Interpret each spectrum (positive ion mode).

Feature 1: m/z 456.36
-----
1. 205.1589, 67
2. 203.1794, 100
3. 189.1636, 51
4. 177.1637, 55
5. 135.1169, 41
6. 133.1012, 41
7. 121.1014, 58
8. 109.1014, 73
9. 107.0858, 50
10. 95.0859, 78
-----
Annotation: Fragments with one fitting formula: 109.1014 C8H13+, 107.0858 C8H11+, 95.0859 C7H11+. Formula: undetermined. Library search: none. RT = 413 s

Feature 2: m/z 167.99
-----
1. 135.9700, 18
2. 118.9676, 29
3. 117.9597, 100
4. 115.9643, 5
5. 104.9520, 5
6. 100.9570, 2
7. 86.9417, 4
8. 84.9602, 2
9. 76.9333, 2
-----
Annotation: Likely inorganic or metal-containing ion. Estimated probability 0.80. RT = 413 s

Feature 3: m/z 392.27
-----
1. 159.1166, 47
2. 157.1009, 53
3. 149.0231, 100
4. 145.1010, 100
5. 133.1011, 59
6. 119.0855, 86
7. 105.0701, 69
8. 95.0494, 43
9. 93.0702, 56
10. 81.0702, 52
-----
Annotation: Fragments with one fitting formula: 159.1166 C12H15+, 157.1009 C12H13+, 145.1010 C11H13+, 119.0855 C9H11+, 105.0701 C8H9+, 95.0494 C6H7O+, 93.0702 C7H9+, 81.0702 C6H9+. Formula: undetermined. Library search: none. RT = 397 s

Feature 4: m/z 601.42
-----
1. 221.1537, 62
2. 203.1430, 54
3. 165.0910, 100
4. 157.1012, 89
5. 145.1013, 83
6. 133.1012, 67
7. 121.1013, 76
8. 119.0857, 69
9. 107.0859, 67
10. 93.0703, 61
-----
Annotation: Fragments with one fitting formula: 157.1012 C12H13+, 145.1013 C11H13+, 119.0857 C9H11+, 107.0859 C8H11+, 93.0703 C7H9+. Formula: undetermined. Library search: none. RT = 417 s

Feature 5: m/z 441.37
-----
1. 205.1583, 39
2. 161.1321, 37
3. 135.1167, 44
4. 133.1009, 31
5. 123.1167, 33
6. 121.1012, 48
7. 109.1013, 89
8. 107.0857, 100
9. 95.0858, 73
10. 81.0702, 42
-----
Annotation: Fragments with one fitting formula: 161.1321 C12H17+, 123.1167 C9H15+, 109.1013 C8H13+, 107.0857 C8H11+, 95.0858 C7H11+, 81.0702 C6H9+. Formula: undetermined. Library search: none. RT = 397 s

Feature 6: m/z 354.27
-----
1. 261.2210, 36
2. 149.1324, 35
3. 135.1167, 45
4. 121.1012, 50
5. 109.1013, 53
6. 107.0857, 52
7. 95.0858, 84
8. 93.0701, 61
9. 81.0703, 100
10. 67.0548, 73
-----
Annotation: Fragments with one fitting formula: 149.1324 C11H17+, 109.1013 C8H13+, 107.0857 C8H11+, 95.0858 C7H11+, 93.0701 C7H9+, 81.0703 C6H9+, 67.0548 C5H7+. Formula: undetermined. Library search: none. RT = 396 s

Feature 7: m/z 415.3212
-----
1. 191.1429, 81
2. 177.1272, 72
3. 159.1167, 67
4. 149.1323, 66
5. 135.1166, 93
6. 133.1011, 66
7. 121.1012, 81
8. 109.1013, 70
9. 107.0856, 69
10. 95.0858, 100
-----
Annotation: Fragments with one fitting formula: 159.1167 C12H15+, 149.1323 C11H17+, 109.1013 C8H13+, 107.0856 C8H11+, 95.0858 C7H11+. Formula: undetermined. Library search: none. RT = 403 s

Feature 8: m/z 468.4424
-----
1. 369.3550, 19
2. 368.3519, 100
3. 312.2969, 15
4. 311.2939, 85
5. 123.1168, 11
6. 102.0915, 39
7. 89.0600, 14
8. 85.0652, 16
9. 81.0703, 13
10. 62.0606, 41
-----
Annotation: Fragments with one fitting formula: 123.1168 C9H15+, 102.0915 C5H12NO+, 89.0600 C4H9O2+, 85.0652 C5H9O+, 81.0703 C6H9+, 62.0606 C2H8NO+. Formula: undetermined. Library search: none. RT = 404 s

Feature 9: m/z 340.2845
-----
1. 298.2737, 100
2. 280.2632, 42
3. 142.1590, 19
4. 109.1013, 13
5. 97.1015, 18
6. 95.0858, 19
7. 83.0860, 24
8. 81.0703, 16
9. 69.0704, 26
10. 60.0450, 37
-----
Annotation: Fragments with one fitting formula: 142.1590 C9H20N+, 109.1013 C8H13+, 97.1015 C7H13+, 95.0858 C7H11+, 83.0860 C6H11+, 81.0703 C6H9+, 69.0704 C5H9+. Formula: undetermined. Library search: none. RT = 405 s

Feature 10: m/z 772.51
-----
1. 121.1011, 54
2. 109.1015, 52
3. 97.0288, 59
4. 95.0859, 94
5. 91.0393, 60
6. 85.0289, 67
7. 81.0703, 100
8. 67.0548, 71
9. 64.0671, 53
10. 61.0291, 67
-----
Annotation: Fragments with one fitting formula: 109.1015 C8H13+, 97.0288 C5H5O2+, 95.0859 C7H11+, 91.0393 C3H7O3+, 85.0289 C4H5O2+, 81.0703 C6H9+, 67.0548 C5H7+. Formula: undetermined. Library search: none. RT = 408 s

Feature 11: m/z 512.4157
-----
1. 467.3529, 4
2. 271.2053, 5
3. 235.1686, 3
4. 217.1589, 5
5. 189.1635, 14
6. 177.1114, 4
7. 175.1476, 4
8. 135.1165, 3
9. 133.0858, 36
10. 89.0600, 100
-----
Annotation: Fragments with one fitting formula: 89.0600 C4H9O2+. Commonly read as 89.0600 (polyethylene glycol unit), though other structures fit. Formula: undetermined. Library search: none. RT = 397 s

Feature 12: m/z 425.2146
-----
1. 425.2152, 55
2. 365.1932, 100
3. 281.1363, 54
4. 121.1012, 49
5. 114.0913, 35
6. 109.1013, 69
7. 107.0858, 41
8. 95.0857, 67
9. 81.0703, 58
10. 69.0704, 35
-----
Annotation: Fragments with one fitting formula: 114.0913 C6H12NO+, 109.1013 C8H13+, 107.0858 C8H11+, 95.0857 C7H11+, 81.0703 C6H9+, 69.0704 C5H9+. Formula: undetermined. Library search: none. RT = 396 s

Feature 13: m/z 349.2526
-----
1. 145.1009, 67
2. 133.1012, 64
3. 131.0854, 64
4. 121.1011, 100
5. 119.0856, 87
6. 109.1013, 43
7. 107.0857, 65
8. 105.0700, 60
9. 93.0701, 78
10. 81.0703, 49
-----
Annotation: Fragments with one fitting formula: 145.1009 C11H13+, 131.0854 C10H11+, 119.0856 C9H11+, 109.1013 C8H13+, 107.0857 C8H11+, 105.0700 C8H9+, 93.0701 C7H9+, 81.0703 C6H9+. Formula: undetermined. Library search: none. RT = 396 s

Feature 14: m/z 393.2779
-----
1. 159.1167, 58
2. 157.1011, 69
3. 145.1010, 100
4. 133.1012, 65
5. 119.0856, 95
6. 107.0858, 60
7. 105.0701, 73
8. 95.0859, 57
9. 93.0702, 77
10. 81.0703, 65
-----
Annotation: Fragments with one fitting formula: 159.1167 C12H15+, 157.1011 C12H13+, 145.1010 C11H13+, 119.0856 C9H11+, 107.0858 C8H11+, 105.0701 C8H9+, 95.0859 C7H11+, 93.0702 C7H9+, 81.0703 C6H9+. Formula: undetermined. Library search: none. RT = 397 s

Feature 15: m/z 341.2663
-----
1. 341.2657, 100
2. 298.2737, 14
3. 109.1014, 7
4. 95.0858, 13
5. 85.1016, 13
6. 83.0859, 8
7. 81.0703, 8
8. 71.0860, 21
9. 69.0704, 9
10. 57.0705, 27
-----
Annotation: Fragments with one fitting formula: 109.1014 C8H13+, 95.0858 C7H11+, 85.1016 C6H13+, 83.0859 C6H11+, 81.0703 C6H9+, 71.0860 C5H11+, 69.0704 C5H9+. Formula: undetermined. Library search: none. RT = 407 s

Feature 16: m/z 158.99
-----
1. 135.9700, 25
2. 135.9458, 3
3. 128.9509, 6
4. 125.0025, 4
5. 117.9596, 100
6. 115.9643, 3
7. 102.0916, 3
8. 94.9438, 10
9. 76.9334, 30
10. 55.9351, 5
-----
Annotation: Likely inorganic or metal-containing ion. Estimated probability 0.80. RT = 404 s

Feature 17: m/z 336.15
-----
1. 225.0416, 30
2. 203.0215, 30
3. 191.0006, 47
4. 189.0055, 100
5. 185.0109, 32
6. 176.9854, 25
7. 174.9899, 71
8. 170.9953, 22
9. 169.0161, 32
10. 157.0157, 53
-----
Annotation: Formula: undetermined. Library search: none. RT = 416 s

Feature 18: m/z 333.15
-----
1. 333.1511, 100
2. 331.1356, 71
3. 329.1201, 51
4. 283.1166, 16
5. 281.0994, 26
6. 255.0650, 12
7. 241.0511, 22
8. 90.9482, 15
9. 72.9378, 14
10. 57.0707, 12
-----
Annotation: Likely iron adduct ion: FeC16H27N3O+. A better scan would help confirm this. Estimated probability 0.69. RT = 416 s

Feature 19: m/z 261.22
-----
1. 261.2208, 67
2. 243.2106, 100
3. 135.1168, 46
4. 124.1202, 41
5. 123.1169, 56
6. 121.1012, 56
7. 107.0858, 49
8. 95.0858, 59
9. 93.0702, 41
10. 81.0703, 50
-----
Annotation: Fragments with one fitting formula: 123.1169 C9H15+, 107.0858 C8H11+, 95.0858 C7H11+, 93.0702 C7H9+, 81.0703 C6H9+. Formula: undetermined. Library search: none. RT = 417 s

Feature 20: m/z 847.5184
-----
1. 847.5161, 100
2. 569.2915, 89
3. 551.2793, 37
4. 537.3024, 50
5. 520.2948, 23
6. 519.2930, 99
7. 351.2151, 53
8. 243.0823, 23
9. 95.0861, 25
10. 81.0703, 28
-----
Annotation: Fragments with one fitting formula: 95.0861 C7H11+, 81.0703 C6H9+. Formula: undetermined. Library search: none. RT = 401 s

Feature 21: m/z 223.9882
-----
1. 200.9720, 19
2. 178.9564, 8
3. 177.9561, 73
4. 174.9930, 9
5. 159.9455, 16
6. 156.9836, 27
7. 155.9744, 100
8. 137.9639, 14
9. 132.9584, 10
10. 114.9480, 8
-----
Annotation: Likely inorganic or metal-containing ion. Estimated probability 0.80. RT = 403 s

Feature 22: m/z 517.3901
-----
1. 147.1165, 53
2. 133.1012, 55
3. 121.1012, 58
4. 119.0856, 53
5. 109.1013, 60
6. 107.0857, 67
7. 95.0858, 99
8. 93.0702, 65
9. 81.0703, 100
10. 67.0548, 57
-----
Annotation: Fragments with one fitting formula: 147.1165 C11H15+, 119.0856 C9H11+, 109.1013 C8H13+, 107.0857 C8H11+, 95.0858 C7H11+, 93.0702 C7H9+, 81.0703 C6H9+, 67.0548 C5H7+. Formula: undetermined. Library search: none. RT = 411 s

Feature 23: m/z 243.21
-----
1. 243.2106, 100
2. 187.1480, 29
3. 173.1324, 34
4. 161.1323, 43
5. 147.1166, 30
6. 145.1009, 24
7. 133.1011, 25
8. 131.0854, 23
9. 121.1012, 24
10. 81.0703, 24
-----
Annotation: Fragments with one fitting formula: 173.1324 C13H17+, 161.1323 C12H17+, 147.1166 C11H15+, 145.1009 C11H13+, 131.0854 C10H11+, 81.0703 C6H9+. Formula: undetermined. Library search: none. RT = 395 s

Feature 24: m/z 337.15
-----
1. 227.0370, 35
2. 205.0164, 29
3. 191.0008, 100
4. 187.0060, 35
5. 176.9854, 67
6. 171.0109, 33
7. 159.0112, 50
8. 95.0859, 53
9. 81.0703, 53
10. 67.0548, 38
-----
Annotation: Fragments with one fitting formula: 95.0859 C7H11+, 81.0703 C6H9+, 67.0548 C5H7+. Formula: undetermined. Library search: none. RT = 416 s

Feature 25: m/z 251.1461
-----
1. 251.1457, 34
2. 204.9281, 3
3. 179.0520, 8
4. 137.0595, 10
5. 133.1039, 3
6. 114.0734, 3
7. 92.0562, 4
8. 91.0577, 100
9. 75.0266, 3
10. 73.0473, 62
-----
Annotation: Likely metal adduct ion. Estimated probability 0.86. RT = 402 s

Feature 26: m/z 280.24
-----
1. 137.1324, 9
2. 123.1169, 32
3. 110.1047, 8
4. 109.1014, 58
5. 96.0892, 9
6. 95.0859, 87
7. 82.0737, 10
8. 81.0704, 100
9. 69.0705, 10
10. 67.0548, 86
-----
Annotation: Fragments with one fitting formula: 137.1324 C10H17+, 123.1169 C9H15+, 109.1014 C8H13+, 95.0859 C7H11+, 81.0704 C6H9+, 69.0705 C5H9+, 67.0548 C5H7+. Formula: undetermined. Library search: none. RT = 416 s

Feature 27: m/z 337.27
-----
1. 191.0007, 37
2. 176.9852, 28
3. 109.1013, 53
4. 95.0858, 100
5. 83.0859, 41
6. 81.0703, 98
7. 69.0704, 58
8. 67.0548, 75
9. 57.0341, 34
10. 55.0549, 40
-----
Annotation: Fragments with one fitting formula: 109.1013 C8H13+, 95.0858 C7H11+, 83.0859 C6H11+, 81.0703 C6H9+, 69.0704 C5H9+, 67.0548 C5H7+, 55.0549 C4H7+. Formula: undetermined. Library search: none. RT = 415 s

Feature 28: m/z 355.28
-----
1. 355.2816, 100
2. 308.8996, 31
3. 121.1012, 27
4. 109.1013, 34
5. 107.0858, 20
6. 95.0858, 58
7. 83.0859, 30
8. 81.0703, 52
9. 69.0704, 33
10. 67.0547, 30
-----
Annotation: Fragments with one fitting formula: 109.1013 C8H13+, 107.0858 C8H11+, 95.0858 C7H11+, 83.0859 C6H11+, 81.0703 C6H9+, 69.0704 C5H9+, 67.0547 C5H7+. Formula: undetermined. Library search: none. RT = 414 s

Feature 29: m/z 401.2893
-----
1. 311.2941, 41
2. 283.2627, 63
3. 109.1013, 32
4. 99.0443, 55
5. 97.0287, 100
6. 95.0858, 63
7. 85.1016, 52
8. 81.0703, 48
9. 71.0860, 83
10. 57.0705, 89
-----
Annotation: Fragments with one fitting formula: 109.1013 C8H13+, 99.0443 C5H7O2+, 97.0287 C5H5O2+, 95.0858 C7H11+, 85.1016 C6H13+, 81.0703 C6H9+, 71.0860 C5H11+. Formula: undetermined. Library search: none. RT = 404 s

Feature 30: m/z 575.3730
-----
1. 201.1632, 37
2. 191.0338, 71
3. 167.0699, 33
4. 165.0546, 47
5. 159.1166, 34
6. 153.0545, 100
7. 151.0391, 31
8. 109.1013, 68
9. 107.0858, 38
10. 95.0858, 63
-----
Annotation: Fragments with one fitting formula: 159.1166 C12H15+, 153.0545 C8H9O3+, 109.1013 C8H13+, 107.0858 C8H11+, 95.0858 C7H11+. Formula: undetermined. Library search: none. RT = 399 s

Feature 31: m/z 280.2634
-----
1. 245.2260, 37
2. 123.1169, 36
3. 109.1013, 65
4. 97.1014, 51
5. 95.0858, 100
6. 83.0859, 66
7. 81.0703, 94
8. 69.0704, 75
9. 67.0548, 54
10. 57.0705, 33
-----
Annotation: Fragments with one fitting formula: 123.1169 C9H15+, 109.1013 C8H13+, 97.1014 C7H13+, 95.0858 C7H11+, 83.0859 C6H11+, 81.0703 C6H9+, 69.0704 C5H9+, 67.0548 C5H7+, 57.0705 C4H9+. Formula: undetermined. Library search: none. RT = 406 s

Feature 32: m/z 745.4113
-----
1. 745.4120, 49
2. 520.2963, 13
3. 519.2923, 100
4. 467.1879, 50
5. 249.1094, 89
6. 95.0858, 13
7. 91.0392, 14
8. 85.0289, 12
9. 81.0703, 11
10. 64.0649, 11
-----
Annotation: Fragments with one fitting formula: 95.0858 C7H11+, 91.0392 C3H7O3+, 85.0289 C4H5O2+, 81.0703 C6H9+. Formula: undetermined. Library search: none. RT = 400 s

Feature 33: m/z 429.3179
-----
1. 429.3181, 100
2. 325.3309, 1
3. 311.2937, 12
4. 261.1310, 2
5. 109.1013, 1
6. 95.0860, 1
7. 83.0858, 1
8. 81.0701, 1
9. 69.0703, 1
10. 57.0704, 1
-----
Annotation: Fragments with one fitting formula: 109.1013 C8H13+, 95.0860 C7H11+, 83.0858 C6H11+, 81.0701 C6H9+, 69.0703 C5H9+, 57.0704 C4H9+. Formula: undetermined. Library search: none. RT = 398 s

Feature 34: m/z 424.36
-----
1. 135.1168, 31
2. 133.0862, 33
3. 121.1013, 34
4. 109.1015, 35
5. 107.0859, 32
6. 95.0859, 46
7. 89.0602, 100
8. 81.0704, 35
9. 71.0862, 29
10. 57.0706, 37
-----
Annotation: Fragments with one fitting formula: 109.1015 C8H13+, 107.0859 C8H11+, 95.0859 C7H11+, 89.0602 C4H9O2+, 81.0704 C6H9+, 71.0862 C5H11+. Commonly read as 89.0602 (polyethylene glycol unit), though other structures fit. Formula: undetermined. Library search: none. RT = 408 s

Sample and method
Species: Euphorbiaceae
MS platform: Q-Exactive Plus
Preparation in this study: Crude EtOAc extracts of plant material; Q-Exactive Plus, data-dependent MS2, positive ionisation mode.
Method: Q-Exactive Plus, ddMS2, positive mode
Material: plant crude extract
Setting: New Caledonia
Extract: ethyl acetate
Data set: New Caledonian Euphorbiaceae part1
Keywords: euphorbiaceae, new-caledonia
